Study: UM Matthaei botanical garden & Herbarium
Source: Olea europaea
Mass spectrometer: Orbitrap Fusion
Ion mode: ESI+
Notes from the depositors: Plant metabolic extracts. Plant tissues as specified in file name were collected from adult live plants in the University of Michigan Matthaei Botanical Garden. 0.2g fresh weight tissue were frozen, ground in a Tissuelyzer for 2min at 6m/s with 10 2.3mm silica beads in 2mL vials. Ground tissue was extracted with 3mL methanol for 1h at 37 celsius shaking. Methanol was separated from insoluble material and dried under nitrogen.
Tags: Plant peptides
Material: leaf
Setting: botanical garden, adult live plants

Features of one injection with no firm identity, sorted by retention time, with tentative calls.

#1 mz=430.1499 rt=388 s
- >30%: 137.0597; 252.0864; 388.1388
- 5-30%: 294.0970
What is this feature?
Neutral losses: C2H2O to 388.1388. Ion C22H24NO8+, likely [M+H]+ of C22H23NO8; structure open.

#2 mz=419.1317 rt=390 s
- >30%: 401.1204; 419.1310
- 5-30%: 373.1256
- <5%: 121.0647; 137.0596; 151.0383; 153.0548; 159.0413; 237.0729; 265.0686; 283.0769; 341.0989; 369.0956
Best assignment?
Neutral losses: H2O to 401.1204, CH2O2 to 373.1256. Main product ions: 401.1204 C19H22NaO8+, 373.1256 C18H22NaO7+. Ion C19H24NaO9+, likely [M+Na]+ of C19H24O9; structure open.
Chance of each structure for C19H24O9 [M+Na]+: 0.45 CC=C(C=O)C(CC(=O)OCCc1ccc(O)c(O)c1)C(C(=O)OC)C(O)O | 0.55 other

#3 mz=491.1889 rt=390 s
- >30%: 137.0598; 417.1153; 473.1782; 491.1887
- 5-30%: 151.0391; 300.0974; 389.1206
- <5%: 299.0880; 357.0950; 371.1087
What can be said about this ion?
Neutral losses: H2O to 473.1782. Best ion formula, uncertain: C23H32NaO10+. May be an in-source fragment.

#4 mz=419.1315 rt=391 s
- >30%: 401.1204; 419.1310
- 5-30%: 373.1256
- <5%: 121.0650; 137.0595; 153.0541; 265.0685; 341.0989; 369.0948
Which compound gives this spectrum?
Neutral losses: H2O to 401.1204, CH2O2 to 373.1256. Ion C19H24NaO9+, likely [M+Na]+ of C19H24O9; structure open.
Chance of each structure for C19H24O9 [M+Na]+: 0.45 CC=C(C=O)C(CC(=O)OCCc1ccc(O)c(O)c1)C(C(=O)OC)C(O)O | 0.55 other

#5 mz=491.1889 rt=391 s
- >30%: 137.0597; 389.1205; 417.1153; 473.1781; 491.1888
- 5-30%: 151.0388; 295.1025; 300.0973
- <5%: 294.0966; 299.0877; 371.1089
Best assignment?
Neutral losses: H2O to 473.1781. Best ion formula, uncertain: C23H32NaO10+. May be an in-source fragment.

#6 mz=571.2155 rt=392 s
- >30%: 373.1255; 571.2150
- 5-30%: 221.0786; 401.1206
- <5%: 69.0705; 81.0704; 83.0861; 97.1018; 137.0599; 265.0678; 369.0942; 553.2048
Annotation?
Formula candidates: C28H36NaO11+ 0.38. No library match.

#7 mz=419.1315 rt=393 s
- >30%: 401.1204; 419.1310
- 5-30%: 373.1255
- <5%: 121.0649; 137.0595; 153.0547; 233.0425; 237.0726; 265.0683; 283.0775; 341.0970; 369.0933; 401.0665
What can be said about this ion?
Neutral losses: H2O to 401.1204, CH2O2 to 373.1255. Ion C19H24NaO9+, likely [M+Na]+ of C19H24O9; structure open.
Chance of each structure for C19H24O9 [M+Na]+: 0.45 CC=C(C=O)C(CC(=O)OCCc1ccc(O)c(O)c1)C(C(=O)OC)C(O)O | 0.55 other

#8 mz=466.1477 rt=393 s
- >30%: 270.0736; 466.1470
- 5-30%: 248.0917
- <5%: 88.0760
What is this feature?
Formula candidates: C18H29NO11P+ 0.40; C23H25NNaO8+ 0.24. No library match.

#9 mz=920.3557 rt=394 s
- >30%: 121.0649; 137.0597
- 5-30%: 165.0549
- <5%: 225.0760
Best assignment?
By mass alone: 121.0649 C8H9O+. Formula: undetermined. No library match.

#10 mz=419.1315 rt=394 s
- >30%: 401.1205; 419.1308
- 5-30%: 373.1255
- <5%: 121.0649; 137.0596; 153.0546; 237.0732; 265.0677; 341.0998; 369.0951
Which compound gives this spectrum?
Neutral losses: H2O to 401.1205, CH2O2 to 373.1255. Ion C19H24NaO9+, likely [M+Na]+ of C19H24O9; structure open.
Chance of each structure for C19H24O9 [M+Na]+: 0.45 CC=C(C=O)C(CC(=O)OCCc1ccc(O)c(O)c1)C(C(=O)OC)C(O)O | 0.55 other

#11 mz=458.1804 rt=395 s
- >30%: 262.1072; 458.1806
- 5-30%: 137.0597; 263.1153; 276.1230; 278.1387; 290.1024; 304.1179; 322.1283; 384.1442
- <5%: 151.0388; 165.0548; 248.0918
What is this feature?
Formula candidates: C24H28NO8+ 0.69. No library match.

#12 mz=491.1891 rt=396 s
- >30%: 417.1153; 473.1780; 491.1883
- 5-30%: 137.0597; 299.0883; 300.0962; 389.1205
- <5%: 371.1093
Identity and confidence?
Neutral losses: H2O to 473.1780. Best ion formula, uncertain: C23H32NaO10+. May be an in-source fragment.

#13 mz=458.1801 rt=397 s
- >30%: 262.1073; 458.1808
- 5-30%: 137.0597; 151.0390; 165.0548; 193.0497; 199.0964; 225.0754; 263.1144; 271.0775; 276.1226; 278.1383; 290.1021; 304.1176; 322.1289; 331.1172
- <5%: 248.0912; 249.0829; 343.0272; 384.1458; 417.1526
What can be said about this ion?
Formula candidates: C24H28NO8+ 0.26. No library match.

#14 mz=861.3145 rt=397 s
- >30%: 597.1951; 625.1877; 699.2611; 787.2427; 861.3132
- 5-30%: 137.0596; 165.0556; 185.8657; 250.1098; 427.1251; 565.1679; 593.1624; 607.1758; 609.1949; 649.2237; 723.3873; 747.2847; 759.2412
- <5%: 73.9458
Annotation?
Neutral losses: C6H10O5 to 699.2611. Formula: undetermined. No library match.

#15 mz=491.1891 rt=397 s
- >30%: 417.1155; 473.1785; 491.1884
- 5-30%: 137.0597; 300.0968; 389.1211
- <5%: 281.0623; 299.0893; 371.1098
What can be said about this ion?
Neutral losses: H2O to 473.1785. Best ion formula, uncertain: C23H32NaO10+. May be an in-source fragment.

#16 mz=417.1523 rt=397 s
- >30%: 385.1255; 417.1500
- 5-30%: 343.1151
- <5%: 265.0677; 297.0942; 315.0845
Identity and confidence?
Neutral losses: CH4O to 385.1255. Best ion formula, uncertain: C20H26NaO8+.

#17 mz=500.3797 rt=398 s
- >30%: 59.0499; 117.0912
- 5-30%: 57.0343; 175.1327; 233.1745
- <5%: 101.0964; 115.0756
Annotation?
Likely PPG (8), CC(O)COC(C)COC(C)COC(C)COC(C)COC(C)COC(C)COC(C)CO (C24H50O9, [M+NH4]+). Class: Organooxygen compounds.
Chance of each structure for C24H50O9 [M+NH4]+: 0.72 PPG (8), CC(O)COC(C)COC(C)COC(C)COC(C)COC(C)COC(C)COC(C)CO | 0.06 CC(O)COC(C)COC(C)COC(C)COCC(C)OCC(C)OCC(C)OCC(C)O | 0.22 other

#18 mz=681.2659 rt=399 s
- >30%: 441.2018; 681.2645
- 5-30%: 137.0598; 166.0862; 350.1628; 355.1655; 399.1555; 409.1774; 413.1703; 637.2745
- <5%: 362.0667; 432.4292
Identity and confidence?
Neutral losses: CO2 to 637.2745. By mass alone: 166.0862 C9H12NO2+. Formula candidates: C36H45N2O7S2+ 0.15. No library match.

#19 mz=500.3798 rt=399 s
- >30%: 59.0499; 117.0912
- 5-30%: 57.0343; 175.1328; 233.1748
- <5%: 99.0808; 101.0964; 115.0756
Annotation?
Fragments: 175.1328 C9H19O3+, 117.0912 C6H13O2+, 59.0499 C3H7O+. Likely PPG (8), CC(O)COC(C)COC(C)COC(C)COC(C)COC(C)COC(C)COC(C)CO (C24H50O9, [M+NH4]+). Class: Organooxygen compounds.
Chance of each structure for C24H50O9 [M+NH4]+: 0.72 PPG (8), CC(O)COC(C)COC(C)COC(C)COC(C)COC(C)COC(C)COC(C)CO | 0.06 CC(O)COC(C)COC(C)COC(C)COCC(C)OCC(C)OCC(C)OCC(C)O | 0.22 other
